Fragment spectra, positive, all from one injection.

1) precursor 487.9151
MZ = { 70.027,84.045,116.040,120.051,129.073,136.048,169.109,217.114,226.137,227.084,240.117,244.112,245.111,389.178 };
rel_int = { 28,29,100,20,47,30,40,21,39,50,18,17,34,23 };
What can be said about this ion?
By mass alone: 84.045 C4H6NO+. Possible markers: 84.045 (glutamate or glutamine fragment). Retention time: 173 s.

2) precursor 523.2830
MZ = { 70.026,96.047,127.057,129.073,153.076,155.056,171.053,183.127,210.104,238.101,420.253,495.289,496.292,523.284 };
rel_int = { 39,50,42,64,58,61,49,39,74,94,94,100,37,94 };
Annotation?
By mass alone: 153.076 C5H13O5+. Retention time: 137 s.

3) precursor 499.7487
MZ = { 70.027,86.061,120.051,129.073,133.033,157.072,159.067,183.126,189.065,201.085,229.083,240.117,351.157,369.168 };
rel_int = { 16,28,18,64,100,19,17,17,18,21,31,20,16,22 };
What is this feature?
By mass alone: 159.067 C8H7N4+. Retention time: 168 s.

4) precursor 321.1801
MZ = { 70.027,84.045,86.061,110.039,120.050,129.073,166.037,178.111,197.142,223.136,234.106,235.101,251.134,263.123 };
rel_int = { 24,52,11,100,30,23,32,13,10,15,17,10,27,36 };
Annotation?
By mass alone: 86.061 C4H8NO+, 84.045 C4H6NO+. Possible markers: 84.045 (glutamate or glutamine fragment). Retention time: 146 s.

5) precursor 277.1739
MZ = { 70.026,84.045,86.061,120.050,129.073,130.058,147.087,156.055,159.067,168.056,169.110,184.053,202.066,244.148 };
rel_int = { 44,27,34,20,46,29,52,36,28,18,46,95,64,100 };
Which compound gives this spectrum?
Unknown. Retention time: 144 s.

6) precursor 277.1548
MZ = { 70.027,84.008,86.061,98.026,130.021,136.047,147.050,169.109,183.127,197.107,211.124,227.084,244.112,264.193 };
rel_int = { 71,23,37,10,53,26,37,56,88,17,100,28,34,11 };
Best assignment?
By mass alone: 86.061 C4H8NO+, 84.008 C3H2NO2+. Retention time: 156 s.

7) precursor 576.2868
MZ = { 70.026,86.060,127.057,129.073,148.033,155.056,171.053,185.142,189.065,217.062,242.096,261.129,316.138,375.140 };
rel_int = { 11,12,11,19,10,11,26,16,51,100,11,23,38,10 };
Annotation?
By mass alone: 86.060 C4H8NO+. Retention time: 125 s.

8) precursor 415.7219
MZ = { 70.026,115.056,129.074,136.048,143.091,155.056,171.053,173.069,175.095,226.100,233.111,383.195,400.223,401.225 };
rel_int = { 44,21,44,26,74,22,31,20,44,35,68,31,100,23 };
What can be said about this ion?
Not annotated. Retention time: 143 s.

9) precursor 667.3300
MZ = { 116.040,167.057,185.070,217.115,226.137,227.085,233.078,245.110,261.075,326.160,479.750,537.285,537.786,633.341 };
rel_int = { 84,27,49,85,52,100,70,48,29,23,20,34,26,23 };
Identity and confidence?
Neutral losses: H2S to 633.341. Retention time: 185 s.

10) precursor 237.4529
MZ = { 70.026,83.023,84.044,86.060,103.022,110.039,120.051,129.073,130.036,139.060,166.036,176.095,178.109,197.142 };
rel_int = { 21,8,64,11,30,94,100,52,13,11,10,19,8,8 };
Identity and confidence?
No annotation. Retention time: 152 s.

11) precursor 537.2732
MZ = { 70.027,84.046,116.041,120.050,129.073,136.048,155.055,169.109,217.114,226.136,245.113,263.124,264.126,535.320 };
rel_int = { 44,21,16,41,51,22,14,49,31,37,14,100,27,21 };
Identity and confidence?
By mass alone: 169.109 C7H13N4O+. Retention time: 239 s.

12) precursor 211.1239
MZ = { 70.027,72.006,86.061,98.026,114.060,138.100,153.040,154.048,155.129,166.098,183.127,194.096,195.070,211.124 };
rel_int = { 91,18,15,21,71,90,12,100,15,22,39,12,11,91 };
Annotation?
Neutral losses: NH3 to 194.096. Retention time: 161 s.

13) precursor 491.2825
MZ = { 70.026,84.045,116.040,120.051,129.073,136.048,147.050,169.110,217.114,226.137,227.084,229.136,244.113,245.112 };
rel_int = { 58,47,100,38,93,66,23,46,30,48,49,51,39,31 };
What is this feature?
By mass alone: 84.045 C4H6NO+. Possible markers: 84.045 (glutamate or glutamine fragment). Retention time: 172 s.

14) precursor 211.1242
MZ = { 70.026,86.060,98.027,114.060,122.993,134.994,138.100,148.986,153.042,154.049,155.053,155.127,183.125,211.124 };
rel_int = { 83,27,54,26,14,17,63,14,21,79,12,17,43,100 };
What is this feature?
No confident match or formula. Retention time: 239 s.

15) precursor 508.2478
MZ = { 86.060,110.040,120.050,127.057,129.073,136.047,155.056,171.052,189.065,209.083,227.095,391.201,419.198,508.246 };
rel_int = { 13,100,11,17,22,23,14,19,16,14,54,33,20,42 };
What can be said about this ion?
By mass alone: 86.060 C4H8NO+. Retention time: 120 s.

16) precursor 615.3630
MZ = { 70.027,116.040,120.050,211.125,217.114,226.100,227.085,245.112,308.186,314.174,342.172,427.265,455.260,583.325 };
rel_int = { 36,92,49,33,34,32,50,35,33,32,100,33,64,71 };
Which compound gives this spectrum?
No annotation. Retention time: 223 s.

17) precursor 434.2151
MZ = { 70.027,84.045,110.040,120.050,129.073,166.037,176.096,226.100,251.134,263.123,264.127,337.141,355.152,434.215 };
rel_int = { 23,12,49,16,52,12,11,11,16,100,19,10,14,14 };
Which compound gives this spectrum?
By mass alone: 84.045 C4H6NO+. Retention time: 166 s.

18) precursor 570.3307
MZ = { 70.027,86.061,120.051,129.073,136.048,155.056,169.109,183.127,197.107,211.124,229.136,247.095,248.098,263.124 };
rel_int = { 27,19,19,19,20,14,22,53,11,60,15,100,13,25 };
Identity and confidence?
By mass alone: 169.109 C7H13N4O+. Retention time: 193 s.

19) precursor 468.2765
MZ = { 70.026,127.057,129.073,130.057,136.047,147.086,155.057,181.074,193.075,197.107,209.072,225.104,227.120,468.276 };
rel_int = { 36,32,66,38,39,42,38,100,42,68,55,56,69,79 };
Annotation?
No confident match or formula. Retention time: 126 s.

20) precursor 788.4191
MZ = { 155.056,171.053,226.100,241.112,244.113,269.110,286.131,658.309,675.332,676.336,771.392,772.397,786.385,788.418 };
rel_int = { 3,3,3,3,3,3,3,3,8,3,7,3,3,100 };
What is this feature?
Neutral losses: NH3 to 771.392. Retention time: 157 s.

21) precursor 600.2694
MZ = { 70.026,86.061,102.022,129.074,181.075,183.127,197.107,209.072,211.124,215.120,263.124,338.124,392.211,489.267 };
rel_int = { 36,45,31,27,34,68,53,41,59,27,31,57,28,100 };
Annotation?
Unassigned. Retention time: 181 s.

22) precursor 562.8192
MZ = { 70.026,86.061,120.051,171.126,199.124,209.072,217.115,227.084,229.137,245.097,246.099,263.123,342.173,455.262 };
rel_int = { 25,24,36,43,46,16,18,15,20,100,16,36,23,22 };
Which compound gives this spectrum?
Not annotated. Retention time: 206 s.

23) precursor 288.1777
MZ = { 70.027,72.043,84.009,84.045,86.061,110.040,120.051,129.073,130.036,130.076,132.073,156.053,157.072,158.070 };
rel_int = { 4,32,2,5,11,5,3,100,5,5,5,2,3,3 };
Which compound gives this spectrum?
Reads as magnesium adduct ion (MgC13H28O5+). Confidence 0.64. Retention time: 133 s.

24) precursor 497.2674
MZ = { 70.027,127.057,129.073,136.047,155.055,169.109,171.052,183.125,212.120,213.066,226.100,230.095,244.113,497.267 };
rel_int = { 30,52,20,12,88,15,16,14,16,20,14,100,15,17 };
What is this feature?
Not annotated. Retention time: 121 s.

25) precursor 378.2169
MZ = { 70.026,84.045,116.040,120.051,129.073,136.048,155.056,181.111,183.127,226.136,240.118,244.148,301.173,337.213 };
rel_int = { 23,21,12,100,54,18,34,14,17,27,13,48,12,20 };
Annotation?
By mass alone: 84.045 C4H6NO+. Possible markers: 84.045 (glutamate or glutamine fragment). Retention time: 167 s.

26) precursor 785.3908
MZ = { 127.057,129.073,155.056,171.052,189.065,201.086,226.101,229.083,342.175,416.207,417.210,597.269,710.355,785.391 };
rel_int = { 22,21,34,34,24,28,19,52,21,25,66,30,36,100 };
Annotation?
No confident match or formula. Retention time: 162 s.

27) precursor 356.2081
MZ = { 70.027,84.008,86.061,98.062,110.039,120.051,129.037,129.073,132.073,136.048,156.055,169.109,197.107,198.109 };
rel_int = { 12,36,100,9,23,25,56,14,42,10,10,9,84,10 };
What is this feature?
By mass alone: 84.008 C3H2NO2+. Retention time: 188 s.

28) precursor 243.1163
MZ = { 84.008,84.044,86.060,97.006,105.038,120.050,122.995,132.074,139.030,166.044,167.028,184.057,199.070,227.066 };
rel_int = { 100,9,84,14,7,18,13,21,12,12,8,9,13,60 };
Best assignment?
By mass alone: 86.060 C4H8NO+, 84.044 C4H6NO+, 84.008 C3H2NO2+. Retention time: 147 s.

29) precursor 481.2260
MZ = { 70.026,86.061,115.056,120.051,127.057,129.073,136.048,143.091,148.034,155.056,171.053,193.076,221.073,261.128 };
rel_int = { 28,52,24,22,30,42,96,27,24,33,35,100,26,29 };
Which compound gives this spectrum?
Unknown. Retention time: 147 s.

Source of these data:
Organism or sample type: Staphylococcus sp.
Mass spectrometer: impact HD
Preparation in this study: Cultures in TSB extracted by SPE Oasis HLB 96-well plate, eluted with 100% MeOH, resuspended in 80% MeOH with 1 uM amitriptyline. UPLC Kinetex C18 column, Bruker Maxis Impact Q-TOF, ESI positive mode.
Material: culture extract of skin isolate
Medium: TSB
Extract: SPE HLB, 100% MeOH elution
Setting: human skin isolate
Dataset: Human Skin Microbiome Isolates
